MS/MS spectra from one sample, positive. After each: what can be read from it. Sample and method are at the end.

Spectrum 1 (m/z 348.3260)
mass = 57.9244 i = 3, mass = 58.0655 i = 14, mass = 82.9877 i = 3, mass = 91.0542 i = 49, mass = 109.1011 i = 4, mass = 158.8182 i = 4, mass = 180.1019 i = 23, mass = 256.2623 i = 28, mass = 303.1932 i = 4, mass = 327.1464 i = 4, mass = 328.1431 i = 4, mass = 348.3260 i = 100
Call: C23H42NO+; most likely C23H42NO as [M]+. No structure assigned. Likely class: Benzene and substituted derivatives. Confidence 0.88. RT = 5.1 min.
Annotated peaks: m/z 58.0655 C3H8N+ | m/z 91.0542 C7H7+ | m/z 109.1011 C8H13+ | m/z 348.3260 C23H42NO+ precursor
Candidates for C23H42NO [M]+, with the chance of each: C[N+](C)(CCCCCCCCCCCCCCO)Cc1ccccc1 (in silico) (0.18) | not listed (0.82)

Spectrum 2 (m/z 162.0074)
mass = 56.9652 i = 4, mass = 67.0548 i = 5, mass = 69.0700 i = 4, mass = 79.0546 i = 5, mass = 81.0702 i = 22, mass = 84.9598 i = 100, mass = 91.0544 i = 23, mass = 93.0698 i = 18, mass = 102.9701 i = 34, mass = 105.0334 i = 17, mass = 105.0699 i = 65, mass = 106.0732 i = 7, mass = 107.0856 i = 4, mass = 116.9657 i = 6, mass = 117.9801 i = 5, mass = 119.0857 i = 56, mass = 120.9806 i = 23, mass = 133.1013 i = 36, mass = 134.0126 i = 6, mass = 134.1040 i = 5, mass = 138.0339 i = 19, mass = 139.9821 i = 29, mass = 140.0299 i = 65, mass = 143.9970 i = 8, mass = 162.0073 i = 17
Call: Reads as inorganic or metal-containing ion. This scan alone may not settle the call. Confidence 0.78. RT = 5.1 min

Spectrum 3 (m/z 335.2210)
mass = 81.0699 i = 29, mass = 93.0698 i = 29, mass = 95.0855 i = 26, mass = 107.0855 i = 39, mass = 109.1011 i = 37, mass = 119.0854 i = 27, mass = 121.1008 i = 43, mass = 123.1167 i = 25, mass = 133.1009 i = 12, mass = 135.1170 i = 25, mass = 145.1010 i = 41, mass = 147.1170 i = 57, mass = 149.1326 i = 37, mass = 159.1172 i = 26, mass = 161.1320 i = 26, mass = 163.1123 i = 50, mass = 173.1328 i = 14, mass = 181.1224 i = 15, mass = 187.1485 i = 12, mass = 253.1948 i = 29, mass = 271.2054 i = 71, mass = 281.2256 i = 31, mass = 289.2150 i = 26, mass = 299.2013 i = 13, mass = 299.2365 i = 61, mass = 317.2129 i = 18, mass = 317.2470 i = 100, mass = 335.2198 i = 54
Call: C20H31O4+; most likely C20H30O4 as [M+H]+. No structure assigned. Confidence 0.91. RT = 5.1 min.
Annotated peaks: m/z 81.0699 C6H9+ | m/z 93.0698 C7H9+ | m/z 95.0855 C7H11+ | m/z 107.0855 C8H11+ | m/z 109.1011 C8H13+ | m/z 119.0854 C9H11+ | m/z 121.1008 C9H13+ | m/z 123.1167 C9H15+ | m/z 133.1009 C10H13+ | m/z 135.1170 C10H15+ | m/z 145.1010 C11H13+ | m/z 147.1170 C11H15+ | m/z 149.1326 C11H17+ | m/z 159.1172 C12H15+ | m/z 161.1320 C12H17+ | m/z 163.1123 C11H15O+ | m/z 173.1328 C13H17+ | m/z 181.1224 C11H17O2+ | m/z 187.1485 C14H19+ | m/z 253.1948 C19H25+ (loss of CH6O4) | m/z 271.2054 C19H27O+ (loss of CH2O2 + H2O) | m/z 299.2013 C20H27O2+ (loss of 2 H2O) | m/z 335.2198 C20H31O4+ precursor
Candidates for C20H30O4 [M+H]+, with the chance of each: C=CC1(C)CC(O)C2(CCC3C(C)(C(=O)O)CCCC3(C)C2=O)C1 (0.13) | CC1(C(=O)O)CCCC2(C)C3CCC4CC3(CCC12)CC4C(=O)O (0.06) | CC(C)C1=CC23CCC4C(C)(C(=O)O)CCCC4(C)C2CC1OO3 (0.05) | CC1C(=O)C23CCC4C(C)(C(=O)O)CCCC4(C)C2(O)CCC1C3 (0.04) | Agathic acid, C=C1CCC2C(C)(C(=O)O)CCCC2(C)C1CCC(C)=CC(=O)O (0.03) | not listed (0.69)

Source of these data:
Species: Rattus norvegicus
Mass spectrometer: maXis
Sample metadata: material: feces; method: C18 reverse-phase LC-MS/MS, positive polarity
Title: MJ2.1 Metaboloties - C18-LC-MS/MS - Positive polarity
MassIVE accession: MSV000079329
